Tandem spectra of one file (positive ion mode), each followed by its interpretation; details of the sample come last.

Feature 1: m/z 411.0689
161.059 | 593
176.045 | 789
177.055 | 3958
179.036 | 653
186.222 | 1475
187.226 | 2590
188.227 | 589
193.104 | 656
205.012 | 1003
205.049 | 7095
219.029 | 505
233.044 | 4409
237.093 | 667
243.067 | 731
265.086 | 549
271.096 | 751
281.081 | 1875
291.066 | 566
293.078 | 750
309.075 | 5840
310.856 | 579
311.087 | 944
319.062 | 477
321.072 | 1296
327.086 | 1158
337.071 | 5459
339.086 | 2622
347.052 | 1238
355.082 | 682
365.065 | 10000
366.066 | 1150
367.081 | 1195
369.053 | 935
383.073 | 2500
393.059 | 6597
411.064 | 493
Ion C21H15O9+, likely [M+H]+ of C21H14O9; structure open. Estimated probability 0.88. Retention 2.2 min.
Peak formulas, by exact mass: 161.059 C10H9O2+; 177.055 C10H9O3+; 205.049 C11H9O4+; 219.029 C11H7O5+; 233.044 C12H9O5+; 243.067 C14H11O4+; 265.086 C17H13O3+; 281.081 C17H13O4+; 291.066 C18H11O4+; 293.078 C18H13O4+; 309.075 C18H13O5+; 311.087 C18H15O5+ (loss of C3O4); 319.062 C19H11O5+ (loss of C2H4O4); 321.072 C19H13O5+ (loss of C2H2O4); 327.086 C18H15O6+ (loss of C3O3); 337.071 C19H13O6+ (loss of C2H2O3); 339.086 C19H15O6+ (loss of C2O3); 347.052 C20H11O6+ (loss of CH2O2 + H2O); 355.082 C19H15O7+ (loss of C2O2); 365.065 C20H13O7+ (loss of CH2O2); 367.081 C20H15O7+ (loss of CO2); 383.073 C20H15O8+ (loss of CO); 393.059 C21H13O8+ (loss of H2O)

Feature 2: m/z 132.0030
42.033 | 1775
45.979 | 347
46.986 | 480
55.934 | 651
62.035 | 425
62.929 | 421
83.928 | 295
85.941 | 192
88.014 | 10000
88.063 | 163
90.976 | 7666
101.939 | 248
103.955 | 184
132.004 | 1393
Reads as inorganic or metal-containing ion. A better scan would help confirm this. Estimated probability 0.78. Retention 2.3 min.

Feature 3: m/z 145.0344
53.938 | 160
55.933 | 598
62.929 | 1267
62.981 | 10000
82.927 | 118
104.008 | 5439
Reads as inorganic or metal-containing ion. A better scan would help confirm this. Estimated probability 0.69. Retention 2.3 min.

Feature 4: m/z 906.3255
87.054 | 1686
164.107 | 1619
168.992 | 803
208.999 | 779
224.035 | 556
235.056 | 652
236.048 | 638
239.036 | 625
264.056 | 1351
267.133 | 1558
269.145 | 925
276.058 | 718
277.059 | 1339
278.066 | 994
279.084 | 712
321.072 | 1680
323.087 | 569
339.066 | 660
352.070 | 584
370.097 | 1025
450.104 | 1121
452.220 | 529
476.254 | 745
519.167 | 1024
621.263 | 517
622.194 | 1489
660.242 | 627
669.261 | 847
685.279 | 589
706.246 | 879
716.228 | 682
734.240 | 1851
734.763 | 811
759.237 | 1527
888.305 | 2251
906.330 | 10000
Tentative composition C48H44N9O10+. This ion alone may not settle the call. Estimated probability 0.56. Retention 2.4 min.
Peak formulas, by exact mass: 164.107 C10H14NO+; 888.305 C48H42N9O9+ (loss of H2O)

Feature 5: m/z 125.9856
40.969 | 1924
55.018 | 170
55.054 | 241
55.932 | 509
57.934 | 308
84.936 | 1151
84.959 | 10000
Reads as inorganic or metal-containing ion. Estimated probability 0.80. Retention 2.5 min.

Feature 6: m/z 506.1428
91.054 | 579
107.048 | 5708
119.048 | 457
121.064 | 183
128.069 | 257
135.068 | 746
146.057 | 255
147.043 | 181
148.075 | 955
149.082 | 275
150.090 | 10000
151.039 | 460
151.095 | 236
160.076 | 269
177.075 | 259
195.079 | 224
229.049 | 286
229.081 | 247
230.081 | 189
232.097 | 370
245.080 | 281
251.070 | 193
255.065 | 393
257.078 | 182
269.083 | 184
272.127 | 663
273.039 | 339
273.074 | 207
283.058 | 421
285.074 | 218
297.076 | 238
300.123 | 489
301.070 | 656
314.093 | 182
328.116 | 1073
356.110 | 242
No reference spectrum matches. Formula candidates: C27H24NO9+ (100% of fragment height). Retention 2.5 min.

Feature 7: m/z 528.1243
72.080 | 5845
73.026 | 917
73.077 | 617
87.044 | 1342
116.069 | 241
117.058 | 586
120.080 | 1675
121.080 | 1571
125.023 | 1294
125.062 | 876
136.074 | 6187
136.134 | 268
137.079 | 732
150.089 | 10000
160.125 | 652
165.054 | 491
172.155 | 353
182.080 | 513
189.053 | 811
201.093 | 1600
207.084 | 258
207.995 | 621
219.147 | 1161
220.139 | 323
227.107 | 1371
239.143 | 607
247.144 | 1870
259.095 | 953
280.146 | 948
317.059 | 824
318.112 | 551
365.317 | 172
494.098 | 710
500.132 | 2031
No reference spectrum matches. No confident formula. Losses from the precursor: CO to 500.132. By mass alone: 87.044 C4H7O2+, 73.077 C3H9N2+, 72.080 C4H10N+. Retention 2.5 min.

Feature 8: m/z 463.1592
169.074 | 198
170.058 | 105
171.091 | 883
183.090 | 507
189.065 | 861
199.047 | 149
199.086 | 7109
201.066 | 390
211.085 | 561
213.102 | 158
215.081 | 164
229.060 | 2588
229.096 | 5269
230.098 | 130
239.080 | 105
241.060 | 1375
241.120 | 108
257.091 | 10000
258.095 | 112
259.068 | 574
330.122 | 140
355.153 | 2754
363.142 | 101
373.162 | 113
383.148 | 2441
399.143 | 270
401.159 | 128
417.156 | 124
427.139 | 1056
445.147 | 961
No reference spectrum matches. Formula candidates: C24H23N4O6+ (100% of fragment height). Losses from the precursor: 2 H2O to 427.139. Retention 2.5 min.

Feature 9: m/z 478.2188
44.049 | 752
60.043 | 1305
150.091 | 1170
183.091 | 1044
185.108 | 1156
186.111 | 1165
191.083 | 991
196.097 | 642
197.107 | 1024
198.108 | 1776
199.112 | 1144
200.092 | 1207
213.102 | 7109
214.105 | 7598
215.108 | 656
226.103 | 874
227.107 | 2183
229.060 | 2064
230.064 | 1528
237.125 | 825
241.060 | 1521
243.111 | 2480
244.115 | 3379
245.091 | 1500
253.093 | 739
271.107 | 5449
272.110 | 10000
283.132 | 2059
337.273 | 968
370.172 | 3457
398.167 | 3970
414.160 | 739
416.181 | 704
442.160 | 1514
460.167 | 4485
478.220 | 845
Ion C28H32NO6+, likely [M+H]+ of C28H31NO6; structure open. A better scan would help confirm this. Estimated probability 0.72. Retention 2.6 min.
Peak formulas, by exact mass: 44.049 C2H6N+; 60.043 C2H6NO+; 150.091 C9H12NO+; 186.111 C9H16NO3+; 196.097 C10H14NO3+; 199.112 C14H15O+; 200.092 C9H14NO4+; 214.105 C10H16NO4+; 227.107 C15H15O2+; 230.064 C9H12NO6+; 237.125 C17H17O+; 244.115 C11H18NO5+; 272.110 C12H18NO6+; 283.132 C18H19O3+; 416.181 C26H26NO4+ (loss of C2H6O2); 478.220 C28H32NO6+ precursor

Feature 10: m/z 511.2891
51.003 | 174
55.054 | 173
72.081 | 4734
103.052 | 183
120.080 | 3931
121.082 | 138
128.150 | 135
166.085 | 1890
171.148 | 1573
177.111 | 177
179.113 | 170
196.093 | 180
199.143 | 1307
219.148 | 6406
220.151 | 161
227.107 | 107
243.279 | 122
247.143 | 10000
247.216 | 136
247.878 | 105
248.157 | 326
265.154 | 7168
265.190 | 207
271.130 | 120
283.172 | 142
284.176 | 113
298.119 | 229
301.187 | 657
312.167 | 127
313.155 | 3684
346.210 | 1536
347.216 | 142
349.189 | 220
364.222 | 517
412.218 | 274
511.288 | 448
Ion C28H39N4O5+, likely [M+H]+ of C28H38N4O5; structure open. A better scan would help confirm this. Estimated probability 0.89. Retention 2.7 min.
Ranked candidates for C28H38N4O5 [M+H]+: 0.30 Bilaid A, CC(C)C(NC(=O)C(N)Cc1ccccc1)C(=O)NC(C(=O)NC(Cc1ccccc1)C(=O)O)C(C)C; 0.04 CC(C)C(N)C(=O)NC(C(=O)NC(Cc1ccccc1)C(=O)NC(Cc1ccccc1)C(=O)O)C(C)C (in silico); 0.66 something else
Peak formulas, by exact mass: 72.081 C4H10N+; 120.080 C8H10N+; 166.085 C9H12NO2+; 171.148 C9H19N2O+; 199.143 C10H19N2O2+; 219.148 C13H19N2O+; 247.143 C14H19N2O2+; 265.154 C14H21N2O3+; 313.155 C18H21N2O3+; 346.210 C19H28N3O3+; 364.222 C19H30N3O4+; 511.288 C28H39N4O5+ precursor

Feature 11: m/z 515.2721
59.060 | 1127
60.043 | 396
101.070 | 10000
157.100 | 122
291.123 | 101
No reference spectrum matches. No confident formula. By mass alone: 101.070 C4H9N2O+, 59.060 C2H7N2+. Retention 2.7 min.

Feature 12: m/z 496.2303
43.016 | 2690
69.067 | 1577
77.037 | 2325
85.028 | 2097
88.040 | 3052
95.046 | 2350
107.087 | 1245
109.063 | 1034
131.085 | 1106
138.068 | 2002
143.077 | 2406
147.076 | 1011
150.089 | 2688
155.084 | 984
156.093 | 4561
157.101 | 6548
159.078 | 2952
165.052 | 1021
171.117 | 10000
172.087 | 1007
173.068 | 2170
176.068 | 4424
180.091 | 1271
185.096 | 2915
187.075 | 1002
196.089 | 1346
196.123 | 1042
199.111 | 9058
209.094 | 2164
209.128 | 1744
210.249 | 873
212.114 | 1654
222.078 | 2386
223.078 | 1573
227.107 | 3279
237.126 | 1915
Tentative composition C28H34NO7+. A better scan would help confirm this. Estimated probability 0.82. Retention 2.8 min.
Peak formulas, by exact mass: 43.016 C2H3O+; 77.037 C6H5+; 85.028 C4H5O2+; 107.087 C8H11+; 109.063 C7H9O+; 131.085 C10H11+; 150.089 C9H12NO+; 155.084 C12H11+; 157.101 C12H13+; 171.117 C13H15+; 185.096 C13H13O+; 187.075 C12H11O2+; 199.111 C14H15O+; 209.094 C15H13O+; 212.114 C7H18NO6+; 222.078 C11H12NO4+; 223.078 C8H15O7+; 227.107 C15H15O2+; 237.126 C17H17O+

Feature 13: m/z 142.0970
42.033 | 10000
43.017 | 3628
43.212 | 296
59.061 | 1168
Ion C6H12N3O+, likely [M+H]+ of C6H11N3O; structure open. Estimated probability 0.87. Retention 3.0 min.
Peak formulas, by exact mass: 42.033 C2H4N+; 43.017 C2H3O+ (loss of C4H9N3); 59.061 C2H7N2+ (loss of C4H5NO)

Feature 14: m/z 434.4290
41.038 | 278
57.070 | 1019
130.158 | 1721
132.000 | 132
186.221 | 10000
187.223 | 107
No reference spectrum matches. No confident formula. By mass alone: 130.158 C8H20N+, 57.070 C4H9+. Retention 3.0 min.

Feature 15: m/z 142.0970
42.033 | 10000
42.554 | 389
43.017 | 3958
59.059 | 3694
Ion C6H12N3O+, likely [M+H]+ of C6H11N3O; structure open. Estimated probability 0.87. Retention 3.1 min.
Peak formulas, by exact mass: 42.033 C2H4N+; 43.017 C2H3O+ (loss of C4H9N3); 59.059 C2H7N2+ (loss of C4H5NO)

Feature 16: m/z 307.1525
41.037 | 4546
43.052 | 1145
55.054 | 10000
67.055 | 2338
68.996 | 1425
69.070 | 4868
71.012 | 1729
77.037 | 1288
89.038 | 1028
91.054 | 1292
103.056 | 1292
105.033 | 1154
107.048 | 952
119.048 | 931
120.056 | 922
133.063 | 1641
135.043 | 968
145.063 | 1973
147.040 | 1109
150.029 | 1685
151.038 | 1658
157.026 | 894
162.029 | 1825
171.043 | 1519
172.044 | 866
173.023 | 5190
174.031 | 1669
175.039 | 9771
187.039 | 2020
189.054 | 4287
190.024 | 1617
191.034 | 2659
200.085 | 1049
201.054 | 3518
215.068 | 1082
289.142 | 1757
Ion C17H23O5+, likely [M+H]+ of C17H22O5; structure open. Estimated probability 0.90. Retention 3.1 min.
Ranked candidates for C17H22O5 [M+H]+: 0.15 CCCCCCCC1CC2=CC(=O)C(C(=O)O)=C(O)C2=CO1; 0.85 something else
Peak formulas, by exact mass: 41.037 C3H5+; 55.054 C4H7+; 67.055 C5H7+; 68.996 C3HO2+; 69.070 C5H9+; 71.012 C3H3O2+; 77.037 C6H5+; 89.038 C7H5+; 91.054 C7H7+; 103.056 C8H7+; 105.033 C7H5O+; 107.048 C7H7O+; 119.048 C8H7O+; 133.063 C9H9O+; 135.043 C8H7O2+; 145.063 C10H9O+; 151.038 C8H7O3+; 175.039 C10H7O3+; 189.054 C11H9O3+; 191.034 C10H7O4+; 289.142 C17H21O4+ (loss of H2O)

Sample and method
Source: Penicillium atrosanguineum
Instrument: 6545 Q-TOF LC/MS
This injection: time: 11 days; medium: PDB MP; genotype: wild type; extract: methanol 1:1; strain: 34669
Title: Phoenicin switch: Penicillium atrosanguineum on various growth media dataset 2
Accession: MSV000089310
